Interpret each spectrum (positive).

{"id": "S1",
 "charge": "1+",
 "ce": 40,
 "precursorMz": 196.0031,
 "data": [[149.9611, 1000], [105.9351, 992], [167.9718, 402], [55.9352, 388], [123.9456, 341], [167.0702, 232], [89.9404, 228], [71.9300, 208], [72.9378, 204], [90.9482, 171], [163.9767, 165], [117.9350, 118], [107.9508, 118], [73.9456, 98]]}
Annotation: Likely inorganic or metal-containing ion. Estimated probability 0.80. Retention time: 4.9 min.

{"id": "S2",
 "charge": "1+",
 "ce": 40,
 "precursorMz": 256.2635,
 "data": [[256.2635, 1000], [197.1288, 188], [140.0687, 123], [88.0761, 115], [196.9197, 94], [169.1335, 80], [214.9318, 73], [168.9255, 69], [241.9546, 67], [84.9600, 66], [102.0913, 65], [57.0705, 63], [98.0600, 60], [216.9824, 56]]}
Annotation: Likely formula C16H33NO ([M+H]+, ion C16H34NO+). The spectrum may be mixed. Retention time: 4.9 min.

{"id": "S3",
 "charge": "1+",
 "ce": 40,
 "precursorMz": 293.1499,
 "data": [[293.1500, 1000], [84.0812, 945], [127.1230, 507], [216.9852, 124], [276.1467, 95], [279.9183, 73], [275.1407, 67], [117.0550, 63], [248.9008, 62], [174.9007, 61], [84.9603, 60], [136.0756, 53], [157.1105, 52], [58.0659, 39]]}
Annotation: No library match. Tentative formulas, best first: C15H21N2O4+ 0.91. The first would be C15H20N2O4 as [M+H]+. Assuming C15H21N2O4+: fragment formulas: 275.1407 C15H19N2O3+, 136.0756 C8H10NO+, 127.1230 C7H15N2+, 117.0550 C5H9O3+, 84.0812 C5H10N+, 58.0659 C3H8N+. The spectrum may be mixed. Retention time: 4.9 min.

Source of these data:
Organism: Triticum aestivum
Mass spectrometer: Thermo Q Exactive HF-X Orbitrap
Extract: 80% methanol
Strain: Zhengmai 7698
Method: positive polarity, C18
Material: grain
Sample metadata: cultivar: ZM7698; chromatography: Reversed phase; Thermo Hypersil GOLD C18 (100 x 2.1mm, 1.9um)
Title: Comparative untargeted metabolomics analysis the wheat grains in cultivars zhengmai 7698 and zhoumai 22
